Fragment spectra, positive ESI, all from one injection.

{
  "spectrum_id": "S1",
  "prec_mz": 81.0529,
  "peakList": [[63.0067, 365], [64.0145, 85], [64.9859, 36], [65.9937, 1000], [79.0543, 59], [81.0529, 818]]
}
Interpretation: Best ion formula, uncertain: C5H6N+. The selected precursor is its M+1 isotope peak. It comes off at 9.1 min.

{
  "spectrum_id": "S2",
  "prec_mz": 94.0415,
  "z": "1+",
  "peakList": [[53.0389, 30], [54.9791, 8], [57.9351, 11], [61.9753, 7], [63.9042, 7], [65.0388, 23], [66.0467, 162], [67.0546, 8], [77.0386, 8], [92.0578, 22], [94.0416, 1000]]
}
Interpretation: Precursor loses CO to 66.0467. By mass alone: 65.0388 C5H5+, 53.0389 C4H5+. It comes off at 9.1 min.

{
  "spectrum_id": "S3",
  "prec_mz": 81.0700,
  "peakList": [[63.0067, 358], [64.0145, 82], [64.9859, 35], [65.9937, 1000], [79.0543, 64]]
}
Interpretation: Composition C6H9+; not identified further. Possibly formed in the source. It comes off at 9.1 min.

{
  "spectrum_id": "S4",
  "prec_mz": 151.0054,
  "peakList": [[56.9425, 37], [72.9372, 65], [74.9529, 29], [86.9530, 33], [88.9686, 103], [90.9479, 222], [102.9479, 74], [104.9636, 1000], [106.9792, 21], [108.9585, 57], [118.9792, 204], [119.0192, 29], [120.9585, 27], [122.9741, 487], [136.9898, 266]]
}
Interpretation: Reads as inorganic or metal-containing ion. Confidence 0.80. It comes off at 9.1 min.

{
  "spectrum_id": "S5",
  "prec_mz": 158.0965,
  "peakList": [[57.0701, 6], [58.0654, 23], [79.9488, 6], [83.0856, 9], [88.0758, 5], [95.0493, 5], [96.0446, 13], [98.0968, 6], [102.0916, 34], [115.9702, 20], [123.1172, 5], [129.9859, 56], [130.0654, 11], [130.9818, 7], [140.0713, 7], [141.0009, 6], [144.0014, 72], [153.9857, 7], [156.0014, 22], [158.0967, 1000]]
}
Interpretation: Best ion formula, uncertain: C11H12N+. The call may need more than this one scan. It comes off at 9.2 min.

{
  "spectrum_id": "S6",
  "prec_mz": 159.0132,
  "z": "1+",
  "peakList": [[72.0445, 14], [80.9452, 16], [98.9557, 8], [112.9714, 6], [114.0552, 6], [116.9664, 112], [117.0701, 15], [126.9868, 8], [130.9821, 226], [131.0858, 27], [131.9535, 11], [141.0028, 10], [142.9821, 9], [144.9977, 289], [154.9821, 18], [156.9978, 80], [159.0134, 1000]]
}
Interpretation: Precursor loses C2H4 to 130.9821, C3H6 to 116.9664. It comes off at 9.2 min.

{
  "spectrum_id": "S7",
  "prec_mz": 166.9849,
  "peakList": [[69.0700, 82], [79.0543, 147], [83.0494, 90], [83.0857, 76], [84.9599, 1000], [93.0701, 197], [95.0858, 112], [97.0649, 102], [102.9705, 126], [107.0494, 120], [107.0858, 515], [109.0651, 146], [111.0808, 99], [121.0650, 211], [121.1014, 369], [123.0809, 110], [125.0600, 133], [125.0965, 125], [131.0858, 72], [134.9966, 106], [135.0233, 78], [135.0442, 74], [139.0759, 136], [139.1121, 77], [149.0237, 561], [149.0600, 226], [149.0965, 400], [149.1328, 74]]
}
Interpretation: No confident match or formula. It comes off at 9.2 min.

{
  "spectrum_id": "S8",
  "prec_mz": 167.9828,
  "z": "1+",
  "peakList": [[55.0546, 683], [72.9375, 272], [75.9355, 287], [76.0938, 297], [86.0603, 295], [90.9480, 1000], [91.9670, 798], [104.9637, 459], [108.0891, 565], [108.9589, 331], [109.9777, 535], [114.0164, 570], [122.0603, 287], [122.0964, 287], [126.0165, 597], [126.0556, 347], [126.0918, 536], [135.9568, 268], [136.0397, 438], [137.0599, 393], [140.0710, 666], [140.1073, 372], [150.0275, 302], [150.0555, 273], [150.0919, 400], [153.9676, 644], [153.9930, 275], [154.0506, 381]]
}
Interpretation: Reads as inorganic or metal-containing ion. This scan alone may not settle the call. Confidence 0.78. It comes off at 9.2 min.

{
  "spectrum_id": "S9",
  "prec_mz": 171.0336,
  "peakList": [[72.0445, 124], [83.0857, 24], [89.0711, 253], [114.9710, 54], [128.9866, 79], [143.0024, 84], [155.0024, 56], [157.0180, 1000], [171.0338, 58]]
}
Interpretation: Probably not a sample metabolite as such: calcium adduct ion, CaC7H10NNa+. Confidence 0.72. It comes off at 9.2 min.

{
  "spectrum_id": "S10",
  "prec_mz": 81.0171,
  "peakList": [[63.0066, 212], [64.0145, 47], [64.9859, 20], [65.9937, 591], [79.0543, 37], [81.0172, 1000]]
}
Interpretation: Precursor loses H2O to 63.0066. It comes off at 9.2 min.

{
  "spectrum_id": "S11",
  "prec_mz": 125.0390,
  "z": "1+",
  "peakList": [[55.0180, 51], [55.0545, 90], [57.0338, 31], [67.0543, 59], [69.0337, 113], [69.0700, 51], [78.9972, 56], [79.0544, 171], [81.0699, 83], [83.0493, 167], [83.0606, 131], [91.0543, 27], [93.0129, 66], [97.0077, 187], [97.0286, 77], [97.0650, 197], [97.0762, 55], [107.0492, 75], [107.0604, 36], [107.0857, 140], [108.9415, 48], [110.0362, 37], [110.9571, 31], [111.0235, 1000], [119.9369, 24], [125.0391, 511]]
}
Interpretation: Precursor loses C2H4 to 97.0077. It comes off at 9.2 min.

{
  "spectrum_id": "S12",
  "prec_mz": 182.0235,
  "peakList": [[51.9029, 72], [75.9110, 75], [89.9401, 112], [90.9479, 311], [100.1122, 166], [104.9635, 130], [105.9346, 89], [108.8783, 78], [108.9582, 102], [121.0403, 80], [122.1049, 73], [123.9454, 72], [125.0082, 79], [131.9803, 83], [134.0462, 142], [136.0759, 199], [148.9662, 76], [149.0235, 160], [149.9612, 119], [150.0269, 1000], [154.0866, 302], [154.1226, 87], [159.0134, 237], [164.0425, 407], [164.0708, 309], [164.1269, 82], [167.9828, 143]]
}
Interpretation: Probably not a sample metabolite as such: iron adduct ion, FeC4H14O4+. This scan alone may not settle the call. Confidence 0.88. It comes off at 9.3 min.

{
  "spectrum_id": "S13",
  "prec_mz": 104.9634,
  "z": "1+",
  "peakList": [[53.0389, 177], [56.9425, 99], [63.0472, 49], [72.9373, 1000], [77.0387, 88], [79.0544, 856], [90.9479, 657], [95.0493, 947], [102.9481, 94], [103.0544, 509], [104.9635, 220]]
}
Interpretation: Probably not a sample metabolite as such: iron adduct ion, FeCH5O2+. Confidence 0.97. It comes off at 9.3 min.

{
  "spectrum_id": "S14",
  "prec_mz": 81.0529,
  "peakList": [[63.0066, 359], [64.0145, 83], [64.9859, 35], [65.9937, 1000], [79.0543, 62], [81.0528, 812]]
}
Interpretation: Best ion formula, uncertain: C5H6N+. The selected precursor is its M+1 isotope peak. It comes off at 9.3 min.

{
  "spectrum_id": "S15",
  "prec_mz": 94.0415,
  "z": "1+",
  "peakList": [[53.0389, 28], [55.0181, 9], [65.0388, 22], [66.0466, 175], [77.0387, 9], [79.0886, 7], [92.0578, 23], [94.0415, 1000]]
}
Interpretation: Precursor loses CO to 66.0466. By mass alone: 65.0388 C5H5+, 55.0181 C3H3O+, 53.0389 C4H5+. It comes off at 9.3 min.

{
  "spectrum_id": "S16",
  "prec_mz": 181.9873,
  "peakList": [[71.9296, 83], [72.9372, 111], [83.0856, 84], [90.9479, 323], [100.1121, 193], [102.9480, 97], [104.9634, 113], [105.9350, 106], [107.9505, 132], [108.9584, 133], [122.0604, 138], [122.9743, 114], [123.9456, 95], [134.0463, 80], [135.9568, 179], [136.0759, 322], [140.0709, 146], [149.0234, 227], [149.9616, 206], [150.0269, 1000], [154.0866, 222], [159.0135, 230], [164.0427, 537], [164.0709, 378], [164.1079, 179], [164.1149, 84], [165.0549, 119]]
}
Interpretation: Reads as inorganic or metal-containing ion. Confidence 0.80. It comes off at 9.3 min.

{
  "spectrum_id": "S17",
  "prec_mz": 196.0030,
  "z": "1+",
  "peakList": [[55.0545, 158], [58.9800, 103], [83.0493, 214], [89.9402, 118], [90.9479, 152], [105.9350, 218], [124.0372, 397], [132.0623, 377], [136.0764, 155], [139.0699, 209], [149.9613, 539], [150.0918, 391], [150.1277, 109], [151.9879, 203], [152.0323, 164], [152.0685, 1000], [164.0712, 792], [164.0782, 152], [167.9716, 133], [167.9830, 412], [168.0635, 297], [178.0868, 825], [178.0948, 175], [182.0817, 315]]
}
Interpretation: Probably not a sample metabolite as such: iron adduct ion, FeC4H12O5+. This scan alone may not settle the call. Confidence 0.95. It comes off at 9.3 min.

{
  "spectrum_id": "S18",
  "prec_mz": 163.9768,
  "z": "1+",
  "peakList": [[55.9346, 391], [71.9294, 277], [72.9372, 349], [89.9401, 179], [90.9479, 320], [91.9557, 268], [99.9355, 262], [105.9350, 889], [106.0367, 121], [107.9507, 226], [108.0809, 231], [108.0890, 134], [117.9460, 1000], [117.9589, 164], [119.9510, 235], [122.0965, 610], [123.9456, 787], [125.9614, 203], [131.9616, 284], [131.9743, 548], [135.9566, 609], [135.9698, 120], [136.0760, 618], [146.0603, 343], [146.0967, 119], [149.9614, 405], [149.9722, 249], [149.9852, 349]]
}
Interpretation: Reads as inorganic or metal-containing ion. Confidence 0.80. It comes off at 9.3 min.

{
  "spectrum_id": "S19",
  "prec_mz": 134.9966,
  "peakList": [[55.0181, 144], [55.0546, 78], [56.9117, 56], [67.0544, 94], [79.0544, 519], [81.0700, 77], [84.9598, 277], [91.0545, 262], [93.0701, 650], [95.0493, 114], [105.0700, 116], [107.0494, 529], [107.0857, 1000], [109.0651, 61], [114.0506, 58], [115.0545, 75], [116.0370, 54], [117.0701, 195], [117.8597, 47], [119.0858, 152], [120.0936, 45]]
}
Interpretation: By mass alone: 55.0181 C3H3O+. It comes off at 9.3 min.

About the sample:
Acquired on: Q Exactive HF
Preparation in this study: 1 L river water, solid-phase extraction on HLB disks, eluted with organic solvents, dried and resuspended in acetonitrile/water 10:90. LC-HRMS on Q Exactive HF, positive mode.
Method: LC-HRMS Q Exactive HF, positive mode
Material: river surface water
Setting: river, Luxembourg monitoring
Extract: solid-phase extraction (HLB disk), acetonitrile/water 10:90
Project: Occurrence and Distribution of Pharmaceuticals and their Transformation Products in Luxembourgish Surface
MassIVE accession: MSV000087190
